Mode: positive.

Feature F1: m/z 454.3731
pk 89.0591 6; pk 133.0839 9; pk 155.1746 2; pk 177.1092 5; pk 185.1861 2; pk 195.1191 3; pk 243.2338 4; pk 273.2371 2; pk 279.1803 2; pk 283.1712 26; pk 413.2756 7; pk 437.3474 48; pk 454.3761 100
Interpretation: Mass differences fit NH3 to 437.3474. By mass alone: 89.0591 C4H9O2+. Eluted at 82 s.

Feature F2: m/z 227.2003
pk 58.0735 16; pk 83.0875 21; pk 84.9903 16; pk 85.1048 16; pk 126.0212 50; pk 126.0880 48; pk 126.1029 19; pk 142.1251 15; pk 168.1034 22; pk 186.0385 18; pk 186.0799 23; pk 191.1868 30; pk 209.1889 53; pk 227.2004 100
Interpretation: Likely formula C14H26O2 ([M+H]+, ion C14H27O2+). Eluted at 83 s.

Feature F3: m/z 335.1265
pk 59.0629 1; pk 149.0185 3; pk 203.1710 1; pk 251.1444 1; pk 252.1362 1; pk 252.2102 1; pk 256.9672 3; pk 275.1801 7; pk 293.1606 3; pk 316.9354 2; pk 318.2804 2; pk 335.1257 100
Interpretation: Composition C19H20NaO4+; not identified further. Another ion of the same compound would help confirm this. Eluted at 83 s.

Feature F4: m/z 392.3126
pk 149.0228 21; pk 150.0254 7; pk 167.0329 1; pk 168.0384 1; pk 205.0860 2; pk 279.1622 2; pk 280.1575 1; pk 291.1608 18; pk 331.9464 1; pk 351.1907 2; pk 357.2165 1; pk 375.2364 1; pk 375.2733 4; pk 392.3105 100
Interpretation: Composition C22H43NNaO3+; not identified further. Another ion of the same compound would help confirm this. Eluted at 83 s.

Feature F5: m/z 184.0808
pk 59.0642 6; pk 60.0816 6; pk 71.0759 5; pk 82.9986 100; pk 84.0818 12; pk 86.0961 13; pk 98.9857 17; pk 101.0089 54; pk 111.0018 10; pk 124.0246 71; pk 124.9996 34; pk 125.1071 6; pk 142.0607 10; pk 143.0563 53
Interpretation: By mass alone: 142.0607 C5H8N3O2+, 60.0816 C3H10N+. Eluted at 86 s.

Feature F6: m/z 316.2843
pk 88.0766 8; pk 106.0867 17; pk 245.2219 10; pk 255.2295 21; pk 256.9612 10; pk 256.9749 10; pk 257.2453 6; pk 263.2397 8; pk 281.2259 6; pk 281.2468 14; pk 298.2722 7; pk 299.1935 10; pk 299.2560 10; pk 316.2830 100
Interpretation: Composition C18H38NO3+; not identified further. Eluted at 86 s.

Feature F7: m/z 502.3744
pk 88.1126 1; pk 89.0602 3; pk 121.0666 2; pk 133.0844 4; pk 165.0891 2; pk 177.1083 1; pk 209.1166 2 <C12H17O3+>; pk 247.2071 3; pk 291.2334 6; pk 359.2075 13 <C18H31O7+ (loss of C9H21N)>; pk 361.2717 13; pk 484.2887 4; pk 485.3466 43 <C27H49O7+ (loss of NH3)>; pk 502.3725 100 <C27H52NO7+ precursor>
Interpretation: Tentatively CCCCCCCCCc1ccc(OCCOCCOCCOCCOCCOCCO)cc1 or a related isomer (C27H48O7, [M+NH4]+). This scan alone may not settle the call. Eluted at 87 s.
Candidates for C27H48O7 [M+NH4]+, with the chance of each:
CCCCCCCCCc1ccc(OCCOCCOCCOCCOCCOCCO)cc1, p=0.30
CCCCCCC(C)(C)c1ccc(OCCOCCOCCOCCOCCOCCO)cc1, p=0.04
CCC(C)CCC(CC)c1ccc(OCCOCCOCCOCCOCCOCCO)cc1, p=0.04
CCCCCC(C)(CC)c1ccc(OCCOCCOCCOCCOCCOCCO)cc1, p=0.03
none of these, p=0.59

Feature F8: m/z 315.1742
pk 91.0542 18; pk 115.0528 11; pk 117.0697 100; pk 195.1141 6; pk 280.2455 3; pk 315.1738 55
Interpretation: By mass alone: 117.0697 C9H9+, 91.0542 C7H7+. Eluted at 88 s.

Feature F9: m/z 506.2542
pk 105.0692 20 <C8H9+>; pk 119.0506 7; pk 121.0645 4 <C8H9O+>; pk 249.1107 13 <C14H17O4+>; pk 293.1057 3; pk 369.1717 22 <C25H23NO2+•>; pk 383.1563 4; pk 489.2285 100 <C30H33O6+ (loss of NH3)>; pk 506.2601 20
Interpretation: Tentative composition C30H36NO6+. Eluted at 89 s.

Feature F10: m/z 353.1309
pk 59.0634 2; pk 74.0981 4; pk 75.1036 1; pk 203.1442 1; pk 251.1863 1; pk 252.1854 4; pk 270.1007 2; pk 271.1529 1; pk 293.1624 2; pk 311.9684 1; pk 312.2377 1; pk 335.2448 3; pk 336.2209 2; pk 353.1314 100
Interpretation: Tentative composition C23H22KO+. Another ion of the same compound would help confirm this. Eluted at 91 s.

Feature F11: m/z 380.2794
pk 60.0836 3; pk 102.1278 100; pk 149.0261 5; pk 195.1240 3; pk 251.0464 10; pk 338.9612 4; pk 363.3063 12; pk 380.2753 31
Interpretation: Ranked ion formulas (unconfirmed): C22H38NO4+, score 0.17. By mass alone: 102.1278 C6H16N+. Eluted at 92 s.

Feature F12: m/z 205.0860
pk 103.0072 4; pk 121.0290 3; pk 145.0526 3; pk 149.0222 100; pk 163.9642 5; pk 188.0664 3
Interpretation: Composition C12H13O3+; not identified further. This scan alone may not settle the call. Eluted at 93 s.

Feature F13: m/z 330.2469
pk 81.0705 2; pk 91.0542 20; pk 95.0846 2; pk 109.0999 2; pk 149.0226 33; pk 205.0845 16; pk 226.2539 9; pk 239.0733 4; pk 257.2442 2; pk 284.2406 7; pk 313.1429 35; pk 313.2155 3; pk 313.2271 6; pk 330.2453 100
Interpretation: Likely formula C18H35NO2S ([M+H]+, ion C18H36NO2S+). Eluted at 94 s.

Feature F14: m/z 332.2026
pk 91.0540 15 <C7H7+>; pk 115.0539 9 <C9H7+>; pk 117.0694 98 <C9H9+>; pk 195.1158 5 <C15H15+ (loss of C8H11NO)>; pk 240.2672 4; pk 315.1739 100 <C23H23O+ (loss of NH3)>; pk 332.2017 8 <C23H26NO+ precursor>
Interpretation: Tentative composition C23H26NO+. Eluted at 94 s.

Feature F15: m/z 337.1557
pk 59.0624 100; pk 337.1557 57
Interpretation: Tentative composition C23H22NaO+. Another ion of the same compound would help confirm this. Eluted at 94 s.

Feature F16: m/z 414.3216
pk 71.0884 4; pk 89.0590 7; pk 100.1123 3; pk 121.0648 16 <C8H9O+>; pk 133.0856 7; pk 165.0900 16 <C10H13O2+>; pk 209.1213 5; pk 253.1409 3; pk 271.1519 98; pk 291.2304 5; pk 397.2961 100 <C23H41O5+ (loss of NH3)>; pk 414.3223 97 <C23H44NO5+ precursor>
Interpretation: Tentatively CCCCCCC(C)(C)c1ccc(OCCOCCOCCOCCO)cc1 or a related isomer (C23H40O5, [M+NH4]+). This scan alone may not settle the call. Eluted at 94 s.
Candidates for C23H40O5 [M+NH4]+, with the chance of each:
CCCCCCC(C)(C)c1ccc(OCCOCCOCCOCCO)cc1, p=0.38
nonoxynol 4, CCCCCCCCCc1ccc(OCCOCCOCCOCCO)cc1, p=0.12
CCCCCC(C)(CC)c1ccc(OCCOCCOCCOCCO)cc1, p=0.03
none of these, p=0.47

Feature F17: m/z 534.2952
pk 104.1082 2; pk 184.0709 1; pk 256.2592 1; pk 452.3816 1; pk 475.2193 15 <C21H41KO7P+ (loss of C3H9N)>; pk 489.2087 1; pk 532.6033 1; pk 534.2947 100 <C24H50KNO7P+ precursor>
Interpretation: Probably LPC 16:0, C24H50NO7P, as [M+K]+. Another ion of the same compound would help confirm this. Eluted at 95 s.

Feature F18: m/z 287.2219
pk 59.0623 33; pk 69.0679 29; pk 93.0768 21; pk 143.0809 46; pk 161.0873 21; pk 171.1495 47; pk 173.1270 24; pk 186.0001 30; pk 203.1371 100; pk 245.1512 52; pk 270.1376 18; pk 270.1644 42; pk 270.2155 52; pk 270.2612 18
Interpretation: Tentative composition C16H31O4+. Eluted at 96 s.

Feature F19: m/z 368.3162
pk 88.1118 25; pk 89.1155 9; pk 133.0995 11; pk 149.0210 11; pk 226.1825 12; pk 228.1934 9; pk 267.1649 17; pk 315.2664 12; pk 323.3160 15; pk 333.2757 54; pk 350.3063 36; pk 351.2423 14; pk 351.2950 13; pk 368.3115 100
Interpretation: Mass differences fit H2O to 350.3063. By mass alone: 88.1118 C5H14N+. Eluted at 96 s.

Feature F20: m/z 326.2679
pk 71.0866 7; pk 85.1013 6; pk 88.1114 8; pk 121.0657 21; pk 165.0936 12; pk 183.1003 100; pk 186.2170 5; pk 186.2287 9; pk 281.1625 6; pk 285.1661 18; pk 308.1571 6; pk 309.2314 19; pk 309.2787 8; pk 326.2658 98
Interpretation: By mass alone: 88.1114 C5H14N+, 85.1013 C6H13+. Eluted at 99 s.

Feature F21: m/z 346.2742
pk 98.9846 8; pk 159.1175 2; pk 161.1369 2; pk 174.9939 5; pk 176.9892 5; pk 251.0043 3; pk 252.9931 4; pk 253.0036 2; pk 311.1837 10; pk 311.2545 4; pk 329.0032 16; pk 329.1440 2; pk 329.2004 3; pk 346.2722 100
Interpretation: Tentative composition C22H36NO2+. Eluted at 99 s.

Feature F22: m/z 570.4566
pk 133.0832 2; pk 184.0726 4 <C9H12O4+•>; pk 185.1888 4 <C12H25O+>; pk 221.1384 2 <C10H21O5+>; pk 229.2184 2; pk 273.2412 8 <C16H33O3+>; pk 316.1722 1; pk 419.3381 4; pk 511.2589 4; pk 511.2789 1; pk 552.3331 2; pk 553.4277 16 <C29H61O9+ (loss of NH3)>; pk 553.4600 3; pk 570.4561 100 <C29H64NO9+ precursor>
Interpretation: Likely formula C29H60O9 ([M+NH4]+, ion C29H64NO9+). This scan alone may not settle the call. Eluted at 100 s.
Candidates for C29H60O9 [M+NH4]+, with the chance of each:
CCCCCCCCCCCCCOCCOCCOCCOCCOCCOCCOCCOCCO, p=0.34
CC(C)CCCCCCCCCCOCCOCCOCCOCCOCCOCCOCCOCCO, p=0.06
none of these, p=0.60

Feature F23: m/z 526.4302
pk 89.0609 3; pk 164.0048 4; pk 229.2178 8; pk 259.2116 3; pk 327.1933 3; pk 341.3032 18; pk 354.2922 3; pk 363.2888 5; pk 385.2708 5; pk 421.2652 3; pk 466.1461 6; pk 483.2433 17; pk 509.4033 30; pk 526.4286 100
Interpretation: Tentative composition C27H60NO8+. This scan alone may not settle the call. Eluted at 102 s.

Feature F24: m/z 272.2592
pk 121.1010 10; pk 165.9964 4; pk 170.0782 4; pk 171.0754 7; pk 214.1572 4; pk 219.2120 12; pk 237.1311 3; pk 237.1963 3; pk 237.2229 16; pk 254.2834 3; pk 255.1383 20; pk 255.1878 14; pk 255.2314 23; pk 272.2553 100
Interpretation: Mass differences fit H2O + NH3 to 237.2229. Eluted at 104 s.

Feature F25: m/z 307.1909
pk 149.0225 100 <C8H5O3+ (loss of C10H22O)>; pk 177.0534 27; pk 195.0642 9 <C10H11O4+ (loss of C8H16)>; pk 307.1901 21 <C18H27O4+ precursor>
Interpretation: Tentatively 2-O-(3-methylbutyl) 1-O-pentyl benzene-1,2-dicarboxylate, CCCCCOC(=O)c1ccccc1C(=O)OCCC(C)C or a related isomer (C18H26O4, [M+H]+). Class: Benzene and substituted derivatives. Eluted at 104 s.

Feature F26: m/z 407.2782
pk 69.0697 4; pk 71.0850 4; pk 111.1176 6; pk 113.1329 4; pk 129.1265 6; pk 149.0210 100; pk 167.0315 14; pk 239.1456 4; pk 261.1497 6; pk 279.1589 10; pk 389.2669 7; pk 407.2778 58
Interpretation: Composition C24H39O5+; not identified further. This scan alone may not settle the call. Much of the strong signal is not assigned to this ion. Eluted at 104 s.

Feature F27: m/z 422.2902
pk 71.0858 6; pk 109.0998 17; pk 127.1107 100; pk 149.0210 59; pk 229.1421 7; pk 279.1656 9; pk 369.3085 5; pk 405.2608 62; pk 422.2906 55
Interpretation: Tentative composition C24H40NO5+. Another ion of the same compound would help confirm this. Eluted at 105 s.

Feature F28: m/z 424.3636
pk 89.0597 14; pk 129.1264 4 <C8H17O+>; pk 133.0849 23; pk 149.0222 60; pk 167.0316 9; pk 177.1113 6; pk 239.1483 100 <C10H23O6+ (loss of C12H27N)>; pk 279.1590 9; pk 389.2702 3; pk 407.2740 26; pk 407.3352 59 <C22H47O6+ (loss of NH3)>; pk 424.3631 98 <C22H50NO6+ precursor>
Interpretation: Tentatively Laureth-5, CCCCCCCCCCCCOCCOCCOCCOCCOCCO or a related isomer (C22H46O6, [M+NH4]+). Class: Organooxygen compounds. Eluted at 105 s.
Candidates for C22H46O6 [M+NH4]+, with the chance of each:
Laureth-5, CCCCCCCCCCCCOCCOCCOCCOCCOCCO, p=0.67
CCCCCCC(C)CCCCOCCOCCOCCOCCOCCO, p=0.05
CCCCCCCCCC(C)COCCOCCOCCOCCOCCO, p=0.04
CCCCCCCCCCC(C)OCCOCCOCCOCCOCCO, p=0.04
none of these, p=0.20

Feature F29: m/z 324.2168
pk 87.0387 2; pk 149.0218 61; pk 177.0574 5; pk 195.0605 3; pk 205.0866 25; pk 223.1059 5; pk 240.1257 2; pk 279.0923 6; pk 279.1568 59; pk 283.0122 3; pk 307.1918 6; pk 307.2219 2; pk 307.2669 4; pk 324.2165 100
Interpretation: Composition C18H30NO4+; not identified further. This scan alone may not settle the call. Eluted at 107 s.

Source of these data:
Organism or sample type: Homo sapiens
This injection: strain: HuH-7_Lok; dose: 200 µM oleate for 24 h; genotype: TM6SF2 knockdown (shRNA); treatment: BSA-oleate; material: HuH-7_Lok liver cell line cells; medium: delipidated serum DMEM
Data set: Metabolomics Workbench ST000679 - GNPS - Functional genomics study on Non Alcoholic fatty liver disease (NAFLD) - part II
